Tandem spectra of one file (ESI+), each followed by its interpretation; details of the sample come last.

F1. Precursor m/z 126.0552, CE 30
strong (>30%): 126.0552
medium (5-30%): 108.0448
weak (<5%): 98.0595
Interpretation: Ion C6H8NO2+, likely [M+H]+ of C6H7NO2; structure open. (p = 0.82). It comes off at 1.8 min.
Peak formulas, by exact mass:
  98.0595: C5H8NO+
  108.0448: C6H6NO+
  126.0552: precursor

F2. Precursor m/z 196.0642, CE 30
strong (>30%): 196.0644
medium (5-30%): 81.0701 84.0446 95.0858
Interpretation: Likely MES, O=S(=O)(O)CCN1CCOCC1 (C6H13NO4S, [M+H]+). A better scan would help confirm this. (p = 0.88) The spectrum may be mixed. It comes off at 1.9 min.
Structure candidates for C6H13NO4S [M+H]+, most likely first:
  0.88 MES, O=S(=O)(O)CCN1CCOCC1
  0.12 not listed
Peak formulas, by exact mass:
  81.0701: C6H9+
  84.0446: C4H6NO+
  196.0644: precursor

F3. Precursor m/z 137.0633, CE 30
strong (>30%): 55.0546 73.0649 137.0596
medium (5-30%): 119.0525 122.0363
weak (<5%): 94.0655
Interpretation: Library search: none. No confident formula. Neutral losses: H2O to 119.0525. By mass alone: 73.0649 C4H9O+. It comes off at 1.9 min.

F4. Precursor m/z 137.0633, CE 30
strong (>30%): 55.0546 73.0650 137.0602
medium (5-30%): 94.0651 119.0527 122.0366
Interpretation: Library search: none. No confident formula. Neutral losses: H2O to 119.0527. By mass alone: 73.0650 C4H9O+. It comes off at 1.9 min.

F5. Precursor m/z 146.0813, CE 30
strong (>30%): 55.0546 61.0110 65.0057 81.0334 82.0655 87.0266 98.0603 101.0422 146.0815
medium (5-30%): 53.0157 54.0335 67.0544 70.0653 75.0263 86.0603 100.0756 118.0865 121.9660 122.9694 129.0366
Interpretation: [M+H]+ of C6H11NO3; a weak lead is N-Isobutyrylglycine, CC(C)C(=O)NCC(=O)O or something close to it. The spectrum may be mixed. It comes off at 1.9 min.

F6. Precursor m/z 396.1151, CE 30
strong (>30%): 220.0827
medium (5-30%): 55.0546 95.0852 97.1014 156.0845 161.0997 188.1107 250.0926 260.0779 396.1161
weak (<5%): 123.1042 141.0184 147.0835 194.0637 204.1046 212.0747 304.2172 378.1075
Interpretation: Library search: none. Formula candidates: C15H26NO7S2+ (score 0.12, explains 85%). Neutral losses: C6H8O6 to 220.0827. By mass alone: 97.1014 C7H13+, 95.0852 C7H11+, 55.0546 C4H7+. It comes off at 1.9 min.

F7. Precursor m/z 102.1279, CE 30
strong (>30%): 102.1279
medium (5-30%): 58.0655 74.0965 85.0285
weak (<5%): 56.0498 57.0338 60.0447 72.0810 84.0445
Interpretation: Likely Triethylamine, CCN(CC)CC (C6H15N, [M+H]+). Likely class: Organonitrogen compounds. (p = 0.70). It comes off at 1.9 min.
Structure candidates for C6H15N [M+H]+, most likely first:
  0.70 Triethylamine, CCN(CC)CC
  0.05 hexylamine, CCCCCCN
  0.25 not listed
Peak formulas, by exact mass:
  58.0655: C3H8N+
  72.0810: C4H10N+
  74.0965: C4H12N+
  102.1279: precursor

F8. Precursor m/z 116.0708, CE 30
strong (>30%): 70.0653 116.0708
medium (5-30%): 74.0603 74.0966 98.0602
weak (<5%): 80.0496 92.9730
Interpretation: Likely Proline, O=C(O)C1CCCN1 or a close isomer (C5H9NO2, [M+H]+). Likely class: Carboxylic acids and derivatives. (p = 0.78). It comes off at 1.9 min.
Structure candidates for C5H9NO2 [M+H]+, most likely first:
  0.39 Proline, O=C(O)C1CCCN1
  0.03 2-(prop-1-enylamino)acetic acid, CC=CNCC(=O)O
  0.58 not listed
Peak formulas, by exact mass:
  70.0653: C4H8N+
  74.0603: C3H8NO+
  98.0602: C5H8NO+
  116.0708: precursor

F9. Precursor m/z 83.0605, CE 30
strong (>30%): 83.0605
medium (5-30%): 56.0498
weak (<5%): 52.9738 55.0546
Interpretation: Ion C4H7N2+, likely [M+H]+ of C4H6N2; structure open. (p = 0.90). It comes off at 1.9 min.
Structure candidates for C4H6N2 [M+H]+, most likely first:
  0.18 Fomepizole, Cc1cn[nH]c1
  0.05 2-Methylimidazole, Cc1ncc[nH]1
  0.05 1-Methylimidazole, Cn1ccnc1
  0.72 not listed
Peak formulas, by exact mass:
  56.0498: C3H6N+
  83.0605: precursor

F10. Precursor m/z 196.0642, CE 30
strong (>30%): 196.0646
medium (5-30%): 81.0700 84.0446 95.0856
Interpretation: Likely MES, O=S(=O)(O)CCN1CCOCC1 (C6H13NO4S, [M+H]+). A better scan would help confirm this. (p = 0.88) The spectrum may be mixed. It comes off at 1.8 min.
Structure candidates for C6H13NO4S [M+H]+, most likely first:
  0.88 MES, O=S(=O)(O)CCN1CCOCC1
  0.12 not listed
Peak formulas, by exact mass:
  81.0700: C6H9+
  84.0446: C4H6NO+
  196.0646: precursor

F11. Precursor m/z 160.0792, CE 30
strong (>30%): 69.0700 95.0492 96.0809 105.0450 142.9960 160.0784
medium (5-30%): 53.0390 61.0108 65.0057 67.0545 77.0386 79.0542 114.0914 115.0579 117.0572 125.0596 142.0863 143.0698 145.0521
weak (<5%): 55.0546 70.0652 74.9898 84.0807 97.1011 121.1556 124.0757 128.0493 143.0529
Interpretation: [M+H]+ of C7H13NOS; a weak lead is 6-methylsulfinylhexanenitrile, C[S+]([O-])CCCCCC#N or something close to it. (p = 0.51). It comes off at 1.9 min.
Structure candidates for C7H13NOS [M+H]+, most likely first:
  0.37 6-methylsulfinylhexanenitrile, C[S+]([O-])CCCCCC#N
  0.07 6-(methylthio)hexanenitrile oxide, CSCCCCCC#[N+][O-]
  0.56 not listed
Peak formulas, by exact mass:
  53.0390: C4H5+
  55.0546: C4H7+
  61.0108: C2H5S+
  65.0057: CH5OS+
  67.0545: C5H7+
  69.0700: C5H9+
  70.0652: C4H8N+
  77.0386: C6H5+
  79.0542: C6H7+
  95.0492: C6H7O+
  96.0809: C6H10N+
  114.0914: C6H12NO+
  115.0579: C6H11S+
  160.0784: precursor

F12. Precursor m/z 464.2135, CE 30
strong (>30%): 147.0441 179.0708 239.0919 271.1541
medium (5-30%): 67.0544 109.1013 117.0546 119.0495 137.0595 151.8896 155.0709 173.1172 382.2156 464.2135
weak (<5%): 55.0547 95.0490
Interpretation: Best ion formula, uncertain: C20H34NO11+. (p = 0.66). It comes off at 2.0 min.
Peak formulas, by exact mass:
  55.0547: C4H7+
  67.0544: C5H7+
  95.0490: C6H7O+
  109.1013: C8H13+
  117.0546: C5H9O3+
  119.0495: C8H7O+
  137.0595: C8H9O2+
  147.0441: C9H7O2+
  155.0709: C8H11O3+
  173.1172: C9H17O3+
  179.0708: C10H11O3+
  239.0919: C12H15O5+
  271.1541: C14H23O5+
  464.2135: precursor

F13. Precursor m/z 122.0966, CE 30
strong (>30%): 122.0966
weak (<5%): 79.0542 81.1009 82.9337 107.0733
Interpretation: Ion C8H12N+, likely [M+H]+ of C8H11N; structure open. (p = 0.78). It comes off at 1.9 min.
Structure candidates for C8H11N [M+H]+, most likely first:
  0.34 3,5-Xylidine, Cc1cc(C)cc(N)c1
  0.13 2,5-Xylidine, Cc1ccc(C)c(N)c1
  0.10 2,3-Xylidine, Cc1cccc(N)c1C
  0.08 2,4,6-Trimethylpyridine, Cc1cc(C)nc(C)c1
  0.35 not listed
Peak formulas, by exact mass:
  79.0542: C6H7+
  107.0733: C7H9N+•
  122.0966: precursor

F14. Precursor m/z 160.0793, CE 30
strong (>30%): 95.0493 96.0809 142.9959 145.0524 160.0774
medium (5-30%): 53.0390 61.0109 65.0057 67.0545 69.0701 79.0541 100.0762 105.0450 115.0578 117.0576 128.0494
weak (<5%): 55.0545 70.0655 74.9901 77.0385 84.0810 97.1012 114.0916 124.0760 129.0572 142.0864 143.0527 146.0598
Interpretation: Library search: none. No confident formula. By mass alone: 100.0762 C5H10NO+, 96.0809 C6H10N+, 69.0701 C5H9+, 67.0545 C5H7+, 53.0390 C4H5+. The spectrum may be mixed. It comes off at 1.8 min.

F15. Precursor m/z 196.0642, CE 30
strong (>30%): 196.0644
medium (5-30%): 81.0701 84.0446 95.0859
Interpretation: Best ion formula, uncertain: C6H14NO4S+. A better scan would help confirm this. (p = 0.87) The spectrum may be mixed. It comes off at 1.9 min.
Peak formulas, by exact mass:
  81.0701: C6H9+
  84.0446: C4H6NO+
  196.0644: precursor

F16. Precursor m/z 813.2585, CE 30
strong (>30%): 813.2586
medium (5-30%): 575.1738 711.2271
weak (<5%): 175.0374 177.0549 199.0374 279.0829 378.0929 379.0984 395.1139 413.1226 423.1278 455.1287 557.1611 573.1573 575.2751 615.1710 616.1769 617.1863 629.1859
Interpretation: Ion C38H46NaO18+, likely [M+Na]+ of C38H46O18; structure open. Another ion of the same compound would help confirm this. (p = 0.89). It comes off at 1.9 min.
Peak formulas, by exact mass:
  175.0374: C8H8NaO3+
  199.0374: C10H8NaO3+
  413.1226: C22H21O8+
  423.1278: C18H24NaO10+
  573.1573: C26H30NaO13+
  575.1738: C26H32NaO13+
  711.2271: C34H40NaO15+
  813.2586: precursor

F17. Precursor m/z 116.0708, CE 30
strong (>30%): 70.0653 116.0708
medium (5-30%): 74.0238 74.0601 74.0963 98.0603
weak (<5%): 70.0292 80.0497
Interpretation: Likely Proline, O=C(O)C1CCCN1 (C5H9NO2, [M+H]+). Likely class: Carboxylic acids and derivatives. (p = 0.86). It comes off at 1.9 min.
Structure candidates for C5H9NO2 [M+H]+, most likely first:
  0.86 Proline, O=C(O)C1CCCN1
  0.14 not listed
Peak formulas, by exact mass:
  70.0653: C4H8N+ pyrrolinium (proline/pyrrolidine immonium)
  74.0238: C2H4NO2+
  74.0601: C3H8NO+
  98.0603: C5H8NO+
  116.0708: precursor

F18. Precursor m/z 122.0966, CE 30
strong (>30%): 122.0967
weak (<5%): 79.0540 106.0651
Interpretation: Ion C8H12N+, likely [M+H]+ of C8H11N; structure open. A better scan would help confirm this. (p = 0.89). It comes off at 2.0 min.
Structure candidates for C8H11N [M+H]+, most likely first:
  0.34 2,4,6-Trimethylpyridine, Cc1cc(C)nc(C)c1
  0.05 3,5-Xylidine, Cc1cc(C)cc(N)c1
  0.61 not listed
Peak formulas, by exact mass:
  79.0540: C6H7+
  106.0651: C7H8N+
  122.0967: precursor

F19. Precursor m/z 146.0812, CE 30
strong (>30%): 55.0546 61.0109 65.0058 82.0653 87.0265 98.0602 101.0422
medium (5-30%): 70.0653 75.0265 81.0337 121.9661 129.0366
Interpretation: [M+H]+ of C6H11NO3; a weak lead is N-Isobutyrylglycine, CC(C)C(=O)NCC(=O)O or something close to it. The spectrum may be mixed. It comes off at 1.8 min.

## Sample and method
Organism or sample type: Arabidopsis thaliana
MS platform: Thermo Q Exactive HF hybrid Orbitrap
Run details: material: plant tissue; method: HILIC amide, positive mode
Title: Arabidopsis Nit1 knockout metabolomics
